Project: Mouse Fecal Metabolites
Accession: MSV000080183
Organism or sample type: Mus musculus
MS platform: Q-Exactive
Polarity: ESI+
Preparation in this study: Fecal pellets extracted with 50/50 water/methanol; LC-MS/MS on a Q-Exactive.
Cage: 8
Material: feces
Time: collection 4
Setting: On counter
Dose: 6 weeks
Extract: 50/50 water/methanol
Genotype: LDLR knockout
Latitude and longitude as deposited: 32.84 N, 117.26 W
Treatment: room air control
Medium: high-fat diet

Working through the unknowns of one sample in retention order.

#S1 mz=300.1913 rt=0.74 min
strong (>30%): 70.0654 [C4H8N+] 86.0964 [C5H12N+] 183.1494 [C10H19N2O+] 187.1078 [C8H15N2O3+]
medium (5-30%): 72.0810 [C4H10N+] 84.0444 [C4H6NO+] 84.0808 [C5H10N+] 102.0914 [C5H12NO+] 110.0713 [C5H8N3+] 116.0706 [C5H10NO2+] 129.1022 [C6H13N2O+] 184.1525 185.1650 [C10H21N2O+] 188.1110 211.1443 [C11H19N2O2+ (C3H7NO2 lost)] 300.1917 [precursor]
weak (<5%): 71.0687 130.0867 147.1129 157.0969 203.1422 215.1392
Result: Ion C14H26N3O4+, likely [M+H]+ of C14H25N3O4; structure open. Estimated probability 0.96.
Ranked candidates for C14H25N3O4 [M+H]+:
  Ile-Pro-Ala, CCC(C)C(N)C(=O)N1CCCC1C(=O)NC(C)C(=O)O 16%
  Leu-Pro-Ala, CC(C)CC(N)C(=O)N1CCCC1C(=O)NC(C)C(=O)O 11%
  none of these 73%

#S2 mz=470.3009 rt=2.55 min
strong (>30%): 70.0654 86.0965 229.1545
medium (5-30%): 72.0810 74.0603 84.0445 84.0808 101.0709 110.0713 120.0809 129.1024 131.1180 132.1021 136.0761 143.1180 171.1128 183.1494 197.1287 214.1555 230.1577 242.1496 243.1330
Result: By mass alone: 120.0809 C8H10N+, 101.0709 C4H9N2O+, 86.0965 C5H12N+, 84.0808 C5H10N+, 84.0445 C4H6NO+, 74.0603 C3H8NO+, 72.0810 C4H10N+, 70.0654 C4H8N+. Commonly read as 86.0965 (leucine or isoleucine immonium), 70.0654 (proline immonium), though other structures fit. Candidate ion formulas, none certain: C27H40N3O4+ 0.11. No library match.

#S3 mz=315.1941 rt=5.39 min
strong (>30%): 81.0700 [C6H9+] 93.0698 [C7H9+] 95.0855 [C7H11+] 107.0855 [C8H11+] 109.1012 [C8H13+] 119.0856 [C9H11+] 121.1013 [C9H13+] 133.1013 [C10H13+] 135.1170 [C10H15+] 147.1169 [C11H15+] 161.1323 [C12H17+] 175.1483 [C13H19+] 189.1640 [C14H21+] 257.2260 283.2411 301.2510
medium (5-30%): 71.0858 [C5H11+] 105.0699 [C8H9+] 149.1326 [C11H17+] 159.1168 [C12H15+] 173.1326 [C13H17+] 201.1638 [C15H21+]
Result: Ion formula probably C20H27O3+. A better scan would help confirm this. Estimated probability 0.85.
Ranked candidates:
  CC(C)c1ccc2c(c1)C(=O)CC1C(C)(C(=O)O)CCCC21C as [M+H]+ 34%
  CC(C)c1ccc2c(c1)C(OO)CC1C(C)(C(=O)O)CCCC21C as [M+H-H2O]+ 11%
  CC(C)c1ccc2c(c1)C(=O)CC1C(C)(OC=O)CCCC21C as [M+H]+ 8%
  12-Oxograndiflorenic acid, C=C1CC23CCC4C(C)(C(=O)O)CCCC4(C)C2=CC(=O)C1C3 as [M+H]+ 5%
  none of these 42%

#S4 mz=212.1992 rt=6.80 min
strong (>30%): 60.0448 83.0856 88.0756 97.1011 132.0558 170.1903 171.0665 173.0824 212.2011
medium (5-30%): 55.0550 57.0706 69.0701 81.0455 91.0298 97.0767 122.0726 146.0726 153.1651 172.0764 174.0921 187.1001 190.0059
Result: Ion formula probably C13H26NO+.
